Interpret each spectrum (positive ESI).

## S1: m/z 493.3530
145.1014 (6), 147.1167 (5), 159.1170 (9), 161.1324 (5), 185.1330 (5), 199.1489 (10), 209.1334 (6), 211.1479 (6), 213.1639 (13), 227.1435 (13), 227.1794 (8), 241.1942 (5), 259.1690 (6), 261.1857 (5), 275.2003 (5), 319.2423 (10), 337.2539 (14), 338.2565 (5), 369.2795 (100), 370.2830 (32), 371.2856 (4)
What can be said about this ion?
C29H49O6+; most likely C29H48O6 as [M+H]+. No structure assigned. Much of the strong signal is not assigned to this ion. Observed at 3.4 min.

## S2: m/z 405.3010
145.0159 (6), 145.1002 (19, C11H13+), 147.1166 (23, C11H15+), 157.1015 (12, C12H13+), 159.1165 (25, C12H15+), 161.1328 (16, C12H17+), 171.1157 (11, C13H15+), 173.1316 (10, C13H17+), 183.1179 (7), 185.1317 (16, C14H17+), 187.1498 (6), 199.1486 (26, C15H19+), 201.1625 (9, C15H21+), 209.1329 (16, C16H17+ loss of C9H24O4), 211.1488 (8), 213.1643 (26, C16H21+ loss of C9H20O4), 215.1796 (8, C16H23+ loss of C9H18O4), 225.1641 (12), 227.1436 (19), 227.1795 (16, C17H23+ loss of C8H18O4), 237.1628 (8), 254.2024 (11, C19H26+•), 259.1721 (7), 275.2012 (7, C18H27O2+ loss of C7H14O2), 319.2412 (14, C24H31+ loss of CH10O4), 337.2538 (19), 369.2802 (100), 370.2823 (29)
Which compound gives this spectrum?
Composition C25H41O4+; not identified further. Likely class: Steroids and steroid derivatives. Observed at 3.4 min.

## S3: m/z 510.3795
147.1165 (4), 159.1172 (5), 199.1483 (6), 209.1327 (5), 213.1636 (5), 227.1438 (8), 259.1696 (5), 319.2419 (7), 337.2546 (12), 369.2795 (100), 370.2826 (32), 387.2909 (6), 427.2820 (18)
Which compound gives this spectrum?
C29H52NO6+; most likely C29H48O6 as [M+NH4]+. No structure assigned. Much of the strong signal is not assigned to this ion. Observed at 3.4 min.

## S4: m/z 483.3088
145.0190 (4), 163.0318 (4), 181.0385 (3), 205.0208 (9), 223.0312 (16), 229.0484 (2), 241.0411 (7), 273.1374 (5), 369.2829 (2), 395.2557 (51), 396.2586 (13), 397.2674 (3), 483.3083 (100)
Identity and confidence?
C28H44NaO5+; most likely C28H44O5 as [M+Na]+. No structure assigned. A better scan would help confirm this. Observed at 3.4 min.

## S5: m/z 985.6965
337.2523 (6, C24H33O+), 369.2792 (100, C25H37O2+), 370.2826 (26), 387.2901 (17, C25H39O3+), 388.2929 (5), 457.3313 (8, C29H45O4+)
Annotation?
C58H97O12+; most likely C29H48O6 as [2M+H]+. No structure assigned. Another ion of the same compound would help confirm this. Observed at 3.4 min.

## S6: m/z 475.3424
145.1002 (6, C11H13+), 147.1162 (5, C11H15+), 157.1011 (5, C12H13+), 159.1165 (13, C12H15+), 161.1321 (7, C12H17+), 173.1319 (5, C13H17+), 185.1320 (7, C14H17+), 199.1482 (10, C15H19+), 209.1313 (4, C16H17+), 211.1470 (6, C16H19+), 213.1650 (24), 214.1663 (7), 215.1766 (5), 227.1430 (8, C16H19O+), 227.1791 (10, C17H23+), 229.1613 (4), 241.1950 (8, C18H25+), 259.1679 (7, C17H23O2+), 261.1857 (8), 295.2392 (5), 319.2411 (7), 337.2537 (12), 369.2790 (100, C25H37O2+ loss of C4H10O3), 370.2815 (23), 371.2849 (5), 473.3435 (33)
Best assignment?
C29H47O5+; most likely C29H48O6 as [M+H-H2O]+. No structure assigned. A better scan would help confirm this. Observed at 3.5 min.

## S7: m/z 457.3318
145.1013 (22, C11H13+), 147.1181 (10), 157.1015 (12, C12H13+), 159.1171 (15, C12H15+), 169.1026 (6), 171.1168 (9, C13H15+), 173.1319 (8, C13H17+), 183.1172 (9, C14H15+), 185.1330 (15, C14H17+), 187.1485 (6, C14H19+), 199.1486 (23, C15H19+), 209.1332 (14), 211.1472 (17, C16H19+), 213.1638 (19, C16H21+), 215.1798 (7, C16H23+), 225.1636 (7, C17H21+), 227.1436 (22, C16H19O+), 227.1804 (23), 229.1596 (8), 239.1821 (6), 241.1952 (11, C18H25+), 254.2041 (12), 259.1698 (6, C17H23O2+ loss of C12H22O2), 261.1856 (8, C17H25O2+ loss of C12H20O2), 319.2425 (13), 337.2540 (18), 369.2791 (100, C25H37O2+ loss of C4H8O2), 370.2824 (26)
What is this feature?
C29H45O4+; most likely C29H48O6 as [M+H-2H2O]+. No structure assigned. Observed at 3.5 min.

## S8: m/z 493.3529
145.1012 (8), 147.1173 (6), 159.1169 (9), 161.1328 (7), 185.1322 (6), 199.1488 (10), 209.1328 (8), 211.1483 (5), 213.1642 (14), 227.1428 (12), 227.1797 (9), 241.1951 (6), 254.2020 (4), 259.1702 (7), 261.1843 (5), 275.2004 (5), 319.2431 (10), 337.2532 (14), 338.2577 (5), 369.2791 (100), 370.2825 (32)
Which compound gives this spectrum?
C29H49O6+; most likely C29H48O6 as [M+H]+. No structure assigned. Much of the strong signal is not assigned to this ion. Observed at 3.5 min.

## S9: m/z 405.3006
145.1005 (30, C11H13+), 147.1172 (26, C11H15+), 157.1025 (9), 159.1175 (33, C12H15+), 161.1318 (22, C12H17+), 173.1333 (16), 183.1181 (17), 185.1331 (12, C14H17+), 187.1492 (12), 199.1476 (27, C15H19+), 209.1334 (25), 210.1348 (9), 211.1488 (12), 213.1632 (33, C16H21+ loss of C9H20O4), 227.1444 (39), 227.1806 (15), 229.1593 (9, C16H21O+ loss of C9H20O3), 239.1763 (13), 241.1585 (10), 241.1942 (13, C18H25+ loss of C7H16O4), 254.2041 (13), 259.1679 (9, C17H23O2+ loss of C8H18O2), 275.2041 (11), 287.2026 (10), 319.2417 (14, C24H31+ loss of CH10O4), 337.2504 (23, C24H33O+ loss of CH8O3), 369.2794 (100, C25H37O2+ loss of 2 H2O), 370.2809 (24)
Identity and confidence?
[M+H-H2O]+ of C25H42O5; probably Cholic Acid, Methyl Ester, COC(=O)CCC(C)C1CCC2C3C(O)CC4CC(O)CCC4(C)C3CC(O)C12C or a near isomer. Observed at 3.5 min.

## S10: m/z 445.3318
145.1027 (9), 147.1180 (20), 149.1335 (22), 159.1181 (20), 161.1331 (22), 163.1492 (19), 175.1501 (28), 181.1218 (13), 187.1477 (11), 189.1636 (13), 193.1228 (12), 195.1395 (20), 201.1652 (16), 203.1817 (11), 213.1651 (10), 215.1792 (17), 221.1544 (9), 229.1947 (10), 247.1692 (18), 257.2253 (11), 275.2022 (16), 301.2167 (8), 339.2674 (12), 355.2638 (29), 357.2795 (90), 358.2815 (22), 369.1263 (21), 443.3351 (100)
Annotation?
Tentative composition C28H45O4+. Observed at 3.6 min.

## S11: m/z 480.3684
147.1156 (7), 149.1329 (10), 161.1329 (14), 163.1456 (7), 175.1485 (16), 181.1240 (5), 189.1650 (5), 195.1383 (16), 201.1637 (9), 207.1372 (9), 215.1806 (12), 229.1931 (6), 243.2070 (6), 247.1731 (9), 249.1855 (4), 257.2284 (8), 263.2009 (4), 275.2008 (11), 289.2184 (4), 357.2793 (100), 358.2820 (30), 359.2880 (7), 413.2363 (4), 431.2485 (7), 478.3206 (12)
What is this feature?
Tentative composition C28H50NO5+. Much of the strong signal is not assigned to this ion. Observed at 3.6 min.

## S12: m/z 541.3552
147.1187 (8), 149.1322 (7, C11H17+), 161.1328 (13, C12H17+), 163.1447 (8), 175.1480 (7, C13H19+), 177.1647 (4), 181.1245 (5), 189.1680 (5), 193.1196 (6), 195.1409 (9), 201.1637 (7, C15H21+), 215.1812 (7), 217.1971 (5, C13H29S+), 221.1551 (4), 247.1695 (9, C16H23O2+), 261.1946 (4), 275.2008 (12, C18H27O2+), 321.2578 (5), 355.2643 (17, C21H39O2S+ loss of C9H14O4), 357.2789 (100, C24H37O2+ loss of C6H16O4S), 358.2831 (30), 359.2879 (5), 455.2820 (4, C25H43O5S+ loss of C5H10O)
What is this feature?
Tentative composition C30H53O6S+. Observed at 3.6 min.

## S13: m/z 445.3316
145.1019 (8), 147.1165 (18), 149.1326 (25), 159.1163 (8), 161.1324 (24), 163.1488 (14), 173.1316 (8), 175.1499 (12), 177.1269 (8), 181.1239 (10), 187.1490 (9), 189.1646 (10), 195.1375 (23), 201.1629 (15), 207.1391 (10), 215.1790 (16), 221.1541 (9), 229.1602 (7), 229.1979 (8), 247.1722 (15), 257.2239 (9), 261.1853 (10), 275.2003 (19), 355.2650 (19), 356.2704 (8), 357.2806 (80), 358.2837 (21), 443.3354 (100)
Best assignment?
Tentative composition C28H45O4+. Observed at 3.6 min.

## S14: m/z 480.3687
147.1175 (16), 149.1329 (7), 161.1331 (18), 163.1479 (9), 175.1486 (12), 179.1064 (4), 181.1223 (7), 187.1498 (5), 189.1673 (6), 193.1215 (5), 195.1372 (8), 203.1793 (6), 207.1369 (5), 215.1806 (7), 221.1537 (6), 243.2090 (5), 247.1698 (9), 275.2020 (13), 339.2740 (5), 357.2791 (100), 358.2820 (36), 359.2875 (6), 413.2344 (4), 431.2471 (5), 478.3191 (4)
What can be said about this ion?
Tentative composition C28H50NO5+. Much of the strong signal is not assigned to this ion. Observed at 3.7 min.

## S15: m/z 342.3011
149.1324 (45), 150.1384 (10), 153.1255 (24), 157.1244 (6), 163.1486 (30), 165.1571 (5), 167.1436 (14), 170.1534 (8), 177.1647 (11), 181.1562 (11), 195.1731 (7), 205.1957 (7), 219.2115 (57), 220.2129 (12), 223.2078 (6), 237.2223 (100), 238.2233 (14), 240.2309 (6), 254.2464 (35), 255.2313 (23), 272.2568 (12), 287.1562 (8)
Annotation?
Tentative composition C20H40NO3+. A better scan would help confirm this. Observed at 3.7 min.

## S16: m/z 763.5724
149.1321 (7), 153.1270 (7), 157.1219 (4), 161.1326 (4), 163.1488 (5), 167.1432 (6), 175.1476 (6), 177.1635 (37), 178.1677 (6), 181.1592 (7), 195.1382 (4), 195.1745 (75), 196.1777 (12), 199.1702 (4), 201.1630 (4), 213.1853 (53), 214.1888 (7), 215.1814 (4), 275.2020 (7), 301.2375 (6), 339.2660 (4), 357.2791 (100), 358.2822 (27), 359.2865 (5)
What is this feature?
Small ions: 167.1432 C11H19O+, 153.1270 C10H17O+, 149.1321 C11H17+. Observed at 3.7 min.

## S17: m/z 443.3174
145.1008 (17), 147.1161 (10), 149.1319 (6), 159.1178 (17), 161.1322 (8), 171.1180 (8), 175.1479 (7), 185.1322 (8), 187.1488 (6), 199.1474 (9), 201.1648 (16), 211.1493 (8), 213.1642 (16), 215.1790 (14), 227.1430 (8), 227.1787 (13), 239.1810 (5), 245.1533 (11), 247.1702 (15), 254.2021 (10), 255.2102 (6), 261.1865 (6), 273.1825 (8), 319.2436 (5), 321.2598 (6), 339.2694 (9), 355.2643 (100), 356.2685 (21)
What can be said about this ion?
Small ions: 161.1322 C12H17+, 149.1319 C11H17+, 147.1161 C11H15+, 145.1008 C11H13+. Observed at 3.8 min.

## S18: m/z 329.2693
149.1326 (70, C11H17+ loss of C8H20O4), 150.1355 (7), 153.1272 (41, C10H17O+ loss of C9H20O3), 157.1228 (7, C9H17O2+ loss of C10H20O2), 163.1483 (26, C12H19+ loss of C7H18O4), 164.1538 (5), 167.1446 (21), 168.1458 (5), 181.1584 (9, C12H21O+ loss of C7H16O3), 185.1545 (6), 205.1953 (100), 206.1997 (19), 223.2063 (91, C15H27O+ loss of C4H10O3), 224.2089 (7), 241.2184 (20), 327.3795 (5)
Annotation?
Composition C19H37O4+; not identified further. Observed at 3.9 min.

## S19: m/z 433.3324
145.1015 (33, C11H13+), 147.1163 (40, C11H15+), 159.1174 (31, C12H15+), 161.1325 (32, C12H17+), 173.1324 (12, C13H17+), 175.1142 (11), 185.1337 (16), 187.1483 (15, C14H19+), 189.1638 (12, C14H21+), 199.1464 (22), 209.1306 (16), 211.1476 (22, C16H19+), 213.1638 (33, C16H21+), 215.1797 (14, C16H23+), 227.1423 (30, C16H19O+), 227.1812 (16), 239.1806 (10), 245.1539 (59, C16H21O2+ loss of C11H24O2), 246.1572 (11), 247.1702 (14), 259.1685 (16, C17H23O2+ loss of C10H22O2), 319.2429 (25, C24H31+ loss of C3H14O4), 337.2529 (49, C24H33O+ loss of C3H12O3), 338.2523 (11), 355.2646 (94), 356.2655 (30), 397.3120 (100), 398.3145 (26)
Identity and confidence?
Composition C27H45O4+; not identified further. Likely class: Steroids and steroid derivatives. Observed at 4.1 min.
Ranked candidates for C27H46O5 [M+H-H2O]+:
- CC(C)OC(=O)CCC(C)C1CCC2C3C(O)CC4CC(O)CCC4(C)C3CC(O)C12C: 0.39
- CCCOC(=O)CCC(C)C1CCC2C3C(O)CC4CC(O)CCC4(C)C3CC(O)C12C: 0.12
- CC(C)OC1CC2CC(O)CCC2(C)C2CC(O)C3(C)C(C(C)CCC(=O)O)CCC3C12: 0.04
- CC(C)OC1CCC2(C)C(C1)CC(O)C1C2CC(O)C2(C)C(C(C)CCC(=O)O)CCC12: 0.04
- something else: 0.41

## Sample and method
Acquired on: maXis
Preparation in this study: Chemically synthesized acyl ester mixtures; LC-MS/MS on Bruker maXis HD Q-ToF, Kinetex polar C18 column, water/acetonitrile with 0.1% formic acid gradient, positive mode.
Sample metadata: material: synthetic acyl ester mixture with fatty acid C4:0; method: LC-MS/MS, maXis Q-ToF, positive mode; run type: standard
Title: Synthetic mixtures of acyl esters
